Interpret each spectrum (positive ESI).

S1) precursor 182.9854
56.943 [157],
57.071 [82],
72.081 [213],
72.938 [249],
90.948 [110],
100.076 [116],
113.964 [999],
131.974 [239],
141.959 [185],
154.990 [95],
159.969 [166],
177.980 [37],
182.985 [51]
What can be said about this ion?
Reads as iron adduct ion (FeC5H7N2O2+). RT = 289 s

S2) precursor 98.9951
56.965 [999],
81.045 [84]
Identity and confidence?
Reads as inorganic or metal-containing ion. A better scan would help confirm this. RT = 289 s

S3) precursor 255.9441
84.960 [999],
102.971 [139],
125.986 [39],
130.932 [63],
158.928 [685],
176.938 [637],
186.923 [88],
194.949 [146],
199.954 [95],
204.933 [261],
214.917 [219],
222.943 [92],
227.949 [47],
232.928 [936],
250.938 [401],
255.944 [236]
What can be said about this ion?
Reads as inorganic or metal-containing ion. RT = 291 s

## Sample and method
MS platform: Q Exactive Plus
Sample: method: C18 reverse phase, positive mode, Q Exactive Plus; extract: methanol/dichloromethane/ethyl acetate/acetonitrile 1:1:1:1; setting: city: Norman; state: OK; material: backyard soil
Data set: Universtiy of Oklahoma USA soils 2019
